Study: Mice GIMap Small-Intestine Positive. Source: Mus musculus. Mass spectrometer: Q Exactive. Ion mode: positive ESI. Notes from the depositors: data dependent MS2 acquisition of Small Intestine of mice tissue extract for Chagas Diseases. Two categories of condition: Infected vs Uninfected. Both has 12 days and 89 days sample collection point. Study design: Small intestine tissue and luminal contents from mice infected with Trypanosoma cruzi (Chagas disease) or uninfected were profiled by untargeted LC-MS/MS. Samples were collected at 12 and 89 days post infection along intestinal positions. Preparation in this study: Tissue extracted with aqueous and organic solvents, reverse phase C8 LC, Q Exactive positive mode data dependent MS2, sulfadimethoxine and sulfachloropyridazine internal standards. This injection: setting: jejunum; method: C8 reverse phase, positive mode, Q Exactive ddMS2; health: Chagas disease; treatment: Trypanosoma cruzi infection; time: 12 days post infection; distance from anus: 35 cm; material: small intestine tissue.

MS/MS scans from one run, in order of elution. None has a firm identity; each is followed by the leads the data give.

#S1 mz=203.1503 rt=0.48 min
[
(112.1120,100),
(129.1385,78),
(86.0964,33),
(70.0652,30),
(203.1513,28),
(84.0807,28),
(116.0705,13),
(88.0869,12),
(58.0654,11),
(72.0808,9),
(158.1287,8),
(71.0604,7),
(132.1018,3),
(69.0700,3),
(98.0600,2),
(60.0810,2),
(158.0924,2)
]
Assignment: Tentatively Symmetric dimethylarginine, CN=C(NC)NCCCC(N)C(=O)O (C8H18N4O2, [M+H]+). Likely class: Carboxylic acids and derivatives. Confidence 0.50.
Peaks:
  58.0654: C3H8N+ (loss of C5H11N3O2)
  70.0652: C4H8N+ (loss of C4H11N3O2)
  71.0604: C3H7N2+ (loss of C5H12N2O2)
  72.0808: C4H10N+ (loss of C4H9N3O2)
  84.0807: C5H10N+ (loss of C3H9N3O2)
  86.0964: C5H12N+ (loss of C3H7N3O2)
  88.0869: C3H10N3+ (loss of C5H9NO2)
  112.1120: C7H14N+ (loss of CH5N3O2)
  116.0705: C5H10NO2+ (loss of C3H9N3)
  129.1385: C7H17N2+ (loss of CH2N2O2)
  158.1287: C7H16N3O+ (loss of CH3NO)
  203.1513: C8H19N4O2+ (precursor)
Chance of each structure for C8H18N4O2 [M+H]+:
  0.50 Symmetric dimethylarginine, CN=C(NC)NCCCC(N)C(=O)O
  0.04 C[N+](C)=C(N)NCCCC(N)C(=O)[O-]
  0.46 something else

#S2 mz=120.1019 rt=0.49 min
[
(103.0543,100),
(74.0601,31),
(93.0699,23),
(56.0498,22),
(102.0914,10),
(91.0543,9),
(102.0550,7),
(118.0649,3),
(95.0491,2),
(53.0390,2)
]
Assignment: The ion is C5H14NO2+. This scan alone may not settle the call.

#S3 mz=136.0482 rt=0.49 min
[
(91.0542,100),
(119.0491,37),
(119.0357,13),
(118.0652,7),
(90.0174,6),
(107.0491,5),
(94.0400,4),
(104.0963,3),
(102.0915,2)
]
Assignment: No confident match or formula.

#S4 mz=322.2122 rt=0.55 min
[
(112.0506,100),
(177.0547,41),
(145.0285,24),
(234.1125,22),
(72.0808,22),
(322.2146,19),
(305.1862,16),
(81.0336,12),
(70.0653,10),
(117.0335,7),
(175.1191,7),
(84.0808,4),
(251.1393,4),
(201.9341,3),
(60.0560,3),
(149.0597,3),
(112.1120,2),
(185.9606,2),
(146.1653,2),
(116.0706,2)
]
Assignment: Best ion formula, uncertain: C17H28N3O3+. This scan alone may not settle the call. Confidence 0.59.
Peaks:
  70.0653: C4H8N+
  72.0808: C4H10N+
  81.0336: C5H5O+
  112.0506: C4H6N3O+
  117.0335: C8H5O+
  145.0285: C9H5O2+ (loss of C8H23N3O)
  177.0547: C10H9O3+ (loss of C7H19N3)
  234.1125: C13H16NO3+ (loss of C4H12N2)
  305.1862: C17H25N2O3+ (loss of NH3)
  322.2146: C17H28N3O3+ (precursor)
Chance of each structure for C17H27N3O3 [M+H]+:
  0.13 COc1cc(C=CC(=O)NCCCCNCCCN)ccc1O
  0.03 COc1cc(C=CC(=O)NCCCNCCCCN)ccc1O (in silico)
  0.84 something else

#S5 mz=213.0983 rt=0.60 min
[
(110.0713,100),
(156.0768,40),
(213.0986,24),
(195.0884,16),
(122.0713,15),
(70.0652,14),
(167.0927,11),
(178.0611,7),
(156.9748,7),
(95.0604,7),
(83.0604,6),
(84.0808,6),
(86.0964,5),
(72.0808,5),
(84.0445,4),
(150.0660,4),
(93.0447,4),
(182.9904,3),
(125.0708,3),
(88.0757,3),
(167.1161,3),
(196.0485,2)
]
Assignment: Tentatively Gly-his, NCC(=O)NC(Cc1cnc[nH]1)C(=O)O or a related isomer (C8H12N4O3, [M+H]+). Likely class: Carboxylic acids and derivatives. Confidence 0.66.
Peaks:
  70.0652: C4H8N+ (loss of C4H5N3O3)
  72.0808: C4H10N+ (loss of C4H3N3O3)
  83.0604: C4H7N2+ (loss of C4H6N2O3)
  84.0445: C4H6NO+ (loss of C4H7N3O2)
  84.0808: C5H10N+ (loss of C3H3N3O3)
  86.0964: C5H12N+ (loss of C3HN3O3)
  95.0604: C5H7N2+ (loss of C3H6N2O3)
  110.0713: C5H8N3+ (loss of C3H5NO3)
  122.0713: C6H8N3+ (loss of C2H5NO3)
  150.0660: C7H8N3O+ (loss of CH5NO2)
  156.0768: C6H10N3O2+ (loss of C2H3NO)
  167.0927: C7H11N4O+ (loss of CH2O2)
  178.0611: C8H8N3O2+ (loss of H2O + NH3)
  195.0884: C8H11N4O2+ (loss of H2O)
  213.0986: C8H13N4O3+ (precursor)
Chance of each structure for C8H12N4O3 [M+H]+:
  0.66 Gly-his, NCC(=O)NC(Cc1cnc[nH]1)C(=O)O
  0.34 something else

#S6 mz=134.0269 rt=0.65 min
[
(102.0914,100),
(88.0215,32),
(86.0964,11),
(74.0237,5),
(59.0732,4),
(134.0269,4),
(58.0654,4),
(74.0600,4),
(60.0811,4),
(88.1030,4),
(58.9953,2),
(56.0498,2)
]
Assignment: The ion is C4H8NO2S+. Some main peaks are unassigned, so the spectrum may be mixed.

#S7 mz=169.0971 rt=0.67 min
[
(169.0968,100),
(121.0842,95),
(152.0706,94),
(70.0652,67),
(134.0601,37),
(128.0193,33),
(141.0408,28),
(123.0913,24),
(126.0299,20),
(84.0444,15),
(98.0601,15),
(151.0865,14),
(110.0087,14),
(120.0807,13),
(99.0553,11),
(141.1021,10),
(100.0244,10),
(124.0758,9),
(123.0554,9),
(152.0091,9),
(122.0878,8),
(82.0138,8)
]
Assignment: The ion is C8H13N2O2+. Confidence 0.96.
Peaks:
  70.0652: C4H8N+ (loss of C4H5NO2)
  84.0444: C4H6NO+ (loss of C4H7NO)
  98.0601: C5H8NO+ (loss of C3H5NO)
  99.0553: C4H7N2O+ (loss of C4H6O)
  123.0554: C6H7N2O+ (loss of C2H6O)
  124.0758: C7H10NO+ (loss of CH3NO)
  134.0601: C8H8NO+ (loss of H2O + NH3)
  141.1021: C7H13N2O+ (loss of CO)
  151.0865: C8H11N2O+ (loss of H2O)
  152.0706: C8H10NO2+ (loss of NH3)
  169.0968: C8H13N2O2+ (precursor)
Chance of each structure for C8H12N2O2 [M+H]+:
  0.30 Cyclo(-Ala-Pro), CC1N=C(O)C2CCCN2C1=O
  0.18 N-prop-2-enoylpyrrolidine-2-carboxamide, C=CC(=O)NC(=O)C1CCCN1
  0.52 something else

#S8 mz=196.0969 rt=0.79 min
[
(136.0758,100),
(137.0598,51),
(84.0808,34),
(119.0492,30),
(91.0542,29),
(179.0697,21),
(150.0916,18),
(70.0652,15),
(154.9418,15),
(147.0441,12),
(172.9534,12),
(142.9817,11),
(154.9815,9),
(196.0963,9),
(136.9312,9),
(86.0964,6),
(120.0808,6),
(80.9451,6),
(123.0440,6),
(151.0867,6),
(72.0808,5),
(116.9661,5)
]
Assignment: Likely Tyrosine methyl ester, COC(=O)C(N)Cc1ccc(O)cc1 (C10H13NO3, [M+H]+). Confidence 0.74.
Peaks:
  70.0652: C4H8N+ (loss of C6H6O3)
  72.0808: C4H10N+ (loss of C6H4O3)
  84.0808: C5H10N+ (loss of C5H4O3)
  91.0542: C7H7+ benzyl/tropylium
  119.0492: C8H7O+ (loss of C2H7NO2)
  120.0808: C8H10N+ phenylalanine immonium
  123.0440: C7H7O2+ (loss of C3H7NO)
  136.0758: C8H10NO+ tyrosine immonium
  137.0598: C8H9O2+ (loss of C2H5NO)
  147.0441: C9H7O2+ (loss of CH7NO)
  150.0916: C9H12NO+ (loss of CH2O2)
  179.0697: C10H11O3+ (loss of NH3)
  196.0963: C10H14NO3+ (precursor)
Chance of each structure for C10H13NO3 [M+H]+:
  0.74 Tyrosine methyl ester, COC(=O)C(N)Cc1ccc(O)cc1
  0.04 N-Acetyldopamine, CC(=O)NCCc1ccc(O)c(O)c1
  0.22 something else

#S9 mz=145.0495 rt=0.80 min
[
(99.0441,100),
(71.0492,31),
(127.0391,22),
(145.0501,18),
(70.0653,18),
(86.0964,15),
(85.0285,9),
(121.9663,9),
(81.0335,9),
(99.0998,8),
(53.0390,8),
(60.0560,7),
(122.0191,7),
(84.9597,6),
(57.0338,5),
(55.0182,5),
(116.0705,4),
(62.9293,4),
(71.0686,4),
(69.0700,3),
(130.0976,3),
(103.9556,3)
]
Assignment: Neutral losses: H2O to 127.0391, CH2O2 to 99.0441, C2H2O3 to 71.0492. Fragments with one fitting formula: 127.0391 C6H7O3+, 99.0441 C5H7O2+, 85.0285 C4H5O2+, 81.0335 C5H5O+, 71.0492 C4H7O+, 57.0338 C3H5O+, 53.0390 C4H5+.

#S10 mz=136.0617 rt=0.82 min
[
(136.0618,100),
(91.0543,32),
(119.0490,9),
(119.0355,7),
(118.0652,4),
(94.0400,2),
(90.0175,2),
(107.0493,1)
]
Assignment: The ion is C5H6N5+.

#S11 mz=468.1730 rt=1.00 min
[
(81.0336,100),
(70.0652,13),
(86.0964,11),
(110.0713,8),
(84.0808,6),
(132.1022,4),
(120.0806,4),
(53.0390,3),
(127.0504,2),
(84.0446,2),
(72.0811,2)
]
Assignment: Fragments with one fitting formula: 110.0713 C5H8N3+, 86.0964 C5H12N+, 84.0808 C5H10N+, 81.0336 C5H5O+, 70.0652 C4H8N+. Formula candidates: C19H26N5O9+ 0.17.

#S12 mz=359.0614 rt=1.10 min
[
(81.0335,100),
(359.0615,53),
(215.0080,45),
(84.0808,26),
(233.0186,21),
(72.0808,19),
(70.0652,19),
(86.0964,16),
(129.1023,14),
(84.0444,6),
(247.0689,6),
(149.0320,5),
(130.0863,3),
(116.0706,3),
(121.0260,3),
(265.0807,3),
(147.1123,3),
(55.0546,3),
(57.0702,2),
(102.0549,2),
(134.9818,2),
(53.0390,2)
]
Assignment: Tentatively COP(=O)(O)OCC1OC(n2cc(C)c(=O)[nH]c2=O)CC1O or a related isomer (C11H17N2O8P, [M+Na]+). Confidence 0.52.
Peaks:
  70.0652: C4H8N+
  72.0808: C4H10N+
  81.0335: C5H5O+
  84.0444: C4H6NO+
  84.0808: C5H10N+
  86.0964: C5H12N+
  129.1023: C6H13N2O+
  149.0320: C5H6N2NaO2+
  359.0615: C11H17N2NaO8P+ (precursor)
Chance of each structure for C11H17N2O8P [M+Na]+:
  0.21 COP(=O)(O)OCC1OC(n2cc(C)c(=O)[nH]c2=O)CC1O
  0.08 Cc1cn(C2CC(O)C(COCP(=O)(O)O)O2)c(=O)[nH]c1=O
  0.04 Cc1cn(C2CC(O)C(C)(OCP(=O)(O)O)O2)c(=O)[nH]c1=O
  0.67 something else

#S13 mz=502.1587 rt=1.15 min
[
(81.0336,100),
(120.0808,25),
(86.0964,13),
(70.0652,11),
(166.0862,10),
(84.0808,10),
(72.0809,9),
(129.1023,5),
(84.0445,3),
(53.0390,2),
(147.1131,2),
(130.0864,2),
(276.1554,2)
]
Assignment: Fragments with one fitting formula: 120.0808 C8H10N+, 86.0964 C5H12N+, 84.0808 C5H10N+, 81.0336 C5H5O+, 72.0809 C4H10N+, 70.0652 C4H8N+. Formula candidates: C20H29N3O10P+ 0.23.

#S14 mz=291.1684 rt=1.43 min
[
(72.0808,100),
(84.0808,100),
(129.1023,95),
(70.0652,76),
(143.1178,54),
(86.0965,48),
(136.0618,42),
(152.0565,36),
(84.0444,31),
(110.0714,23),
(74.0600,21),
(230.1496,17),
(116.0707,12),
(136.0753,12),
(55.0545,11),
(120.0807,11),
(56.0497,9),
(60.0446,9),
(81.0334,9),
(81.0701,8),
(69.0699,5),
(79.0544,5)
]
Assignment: Fragments with one fitting formula: 143.1178 C7H15N2O+, 136.0753 C8H10NO+, 136.0618 C5H6N5+, 129.1023 C6H13N2O+, 120.0807 C8H10N+, 116.0707 C5H10NO2+, 110.0714 C5H8N3+, 86.0965 C5H12N+, 84.0808 C5H10N+, 84.0444 C4H6NO+, 81.0701 C6H9+, 81.0334 C5H5O+, 79.0544 C6H7+, 74.0600 C3H8NO+, 72.0808 C4H10N+, 70.0652 C4H8N+, 69.0699 C5H9+, 60.0446 C2H6NO+, 56.0497 C3H6N+, 55.0545 C4H7+.

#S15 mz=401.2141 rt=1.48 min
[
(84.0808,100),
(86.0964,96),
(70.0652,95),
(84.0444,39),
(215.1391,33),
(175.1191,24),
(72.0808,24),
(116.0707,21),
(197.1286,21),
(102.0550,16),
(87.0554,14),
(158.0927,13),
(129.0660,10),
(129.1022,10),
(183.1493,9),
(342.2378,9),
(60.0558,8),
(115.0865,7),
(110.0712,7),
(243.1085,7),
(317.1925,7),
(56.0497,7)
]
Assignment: Fragments with one fitting formula: 158.0927 C6H12N3O2+, 129.1022 C6H13N2O+, 129.0660 C5H9N2O2+, 116.0707 C5H10NO2+, 115.0865 C5H11N2O+, 110.0712 C5H8N3+, 102.0550 C4H8NO2+, 87.0554 C3H7N2O+, 86.0964 C5H12N+, 84.0808 C5H10N+, 84.0444 C4H6NO+, 72.0808 C4H10N+, 70.0652 C4H8N+, 56.0497 C3H6N+. Formula candidates: C16H29N6O6+ 0.39.

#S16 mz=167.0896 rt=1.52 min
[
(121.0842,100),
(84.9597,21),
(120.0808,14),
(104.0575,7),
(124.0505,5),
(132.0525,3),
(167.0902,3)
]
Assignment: Best ion formula, uncertain: C9H12NO2+. What was isolated is the M+1 isotope of that ion.

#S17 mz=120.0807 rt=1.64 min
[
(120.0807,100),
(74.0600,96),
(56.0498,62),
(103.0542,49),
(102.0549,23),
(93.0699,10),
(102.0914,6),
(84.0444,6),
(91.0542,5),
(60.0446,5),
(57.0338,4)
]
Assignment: The ion is C8H10N+. May be an in-source fragment. Confidence 1.00.
Peaks:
  56.0498: C3H6N+ (loss of C5H4)
  91.0542: C7H7+ (loss of CH3N)
  93.0699: C7H9+ (loss of HCN)
  103.0542: C8H7+ (loss of NH3)
  120.0807: C8H10N+ (precursor)

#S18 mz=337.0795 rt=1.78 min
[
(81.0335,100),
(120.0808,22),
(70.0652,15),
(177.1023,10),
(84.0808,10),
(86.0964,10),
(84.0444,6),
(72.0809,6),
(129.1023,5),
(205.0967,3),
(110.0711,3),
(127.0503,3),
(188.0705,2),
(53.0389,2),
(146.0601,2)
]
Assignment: Tentatively COP(=O)(O)OC1CC(n2cc(C)c(=O)[nH]c2=O)OC1CO (C11H17N2O8P, [M+H]+). Confidence 0.51.
Peaks:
  70.0652: C4H8N+
  72.0809: C4H10N+
  81.0335: C5H5O+
  84.0444: C4H6NO+
  84.0808: C5H10N+
  86.0964: C5H12N+
  120.0808: C8H10N+
  129.1023: C6H13N2O+
  177.1023: C10H13N2O+ (loss of CH5O7P)
Chance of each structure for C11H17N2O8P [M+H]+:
  0.51 COP(=O)(O)OC1CC(n2cc(C)c(=O)[nH]c2=O)OC1CO
  0.06 Cc1cn(C2CC(O)C(C)(OCP(=O)(O)O)O2)c(=O)[nH]c1=O
  0.05 COP(=O)(O)OCC1OC(n2cc(C)c(=O)[nH]c2=O)CC1O
  0.38 something else

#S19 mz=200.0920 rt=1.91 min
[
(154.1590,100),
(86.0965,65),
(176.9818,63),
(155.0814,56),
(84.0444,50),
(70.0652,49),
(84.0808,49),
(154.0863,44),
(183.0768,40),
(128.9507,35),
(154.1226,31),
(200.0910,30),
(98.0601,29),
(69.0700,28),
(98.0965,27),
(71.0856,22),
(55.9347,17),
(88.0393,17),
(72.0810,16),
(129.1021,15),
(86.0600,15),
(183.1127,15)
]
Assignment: The ion is C9H14NO4+.

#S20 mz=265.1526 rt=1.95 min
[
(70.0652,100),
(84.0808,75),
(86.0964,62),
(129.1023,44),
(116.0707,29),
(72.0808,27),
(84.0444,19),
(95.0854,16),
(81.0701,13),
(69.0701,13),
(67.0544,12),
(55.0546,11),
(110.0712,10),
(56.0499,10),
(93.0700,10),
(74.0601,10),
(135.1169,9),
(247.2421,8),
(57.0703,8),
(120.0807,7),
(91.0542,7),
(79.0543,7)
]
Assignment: Fragments with one fitting formula: 135.1169 C10H15+, 129.1023 C6H13N2O+, 116.0707 C5H10NO2+, 95.0854 C7H11+, 93.0700 C7H9+, 86.0964 C5H12N+, 84.0808 C5H10N+, 84.0444 C4H6NO+, 81.0701 C6H9+, 79.0543 C6H7+, 74.0601 C3H8NO+, 72.0808 C4H10N+, 70.0652 C4H8N+, 69.0701 C5H9+, 67.0544 C5H7+, 57.0703 C4H9+, 56.0499 C3H6N+, 55.0546 C4H7+.

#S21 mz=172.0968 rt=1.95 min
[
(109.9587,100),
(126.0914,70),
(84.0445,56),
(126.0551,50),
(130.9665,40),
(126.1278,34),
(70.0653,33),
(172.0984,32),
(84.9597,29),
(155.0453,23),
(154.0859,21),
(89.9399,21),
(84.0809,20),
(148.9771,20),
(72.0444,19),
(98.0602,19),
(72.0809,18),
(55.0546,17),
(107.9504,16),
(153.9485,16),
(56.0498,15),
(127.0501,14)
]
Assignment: Likely formula C8H13NO3 ([M+H]+, ion C8H14NO3+).

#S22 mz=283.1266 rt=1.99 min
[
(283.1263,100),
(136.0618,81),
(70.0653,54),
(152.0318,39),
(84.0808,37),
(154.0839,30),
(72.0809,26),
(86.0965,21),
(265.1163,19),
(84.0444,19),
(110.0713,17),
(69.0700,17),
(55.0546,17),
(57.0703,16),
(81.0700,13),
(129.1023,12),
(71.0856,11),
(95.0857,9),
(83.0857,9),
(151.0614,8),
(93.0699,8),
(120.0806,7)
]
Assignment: The ion is C11H20N2NaO5+. This ion alone may not settle the call. Confidence 0.96.
Peaks:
  55.0546: C4H7+
  57.0703: C4H9+
  69.0700: C5H9+
  70.0653: C4H8N+
  71.0856: C5H11+
  72.0809: C4H10N+
  81.0700: C6H9+
  83.0857: C6H11+
  84.0444: C4H6NO+ (loss of C7H14NNaO4)
  84.0808: C5H10N+ (loss of C6H10NNaO5)
  86.0965: C5H12N+ (loss of C6H8NNaO5)
  93.0699: C7H9+ (loss of C4H11N2NaO5)
  95.0857: C7H11+ (loss of C4H9N2NaO5)
  120.0806: C8H10N+ (loss of C3H10NNaO5)
  129.1023: C6H13N2O+ (loss of C5H7NaO4)
  152.0318: C5H7NNaO3+ (loss of C6H13NO2)
  154.0839: C6H13NNaO2+ (loss of C5H7NO3)
  265.1163: C11H18N2NaO4+ (loss of H2O)
  283.1263: C11H20N2NaO5+ (precursor)
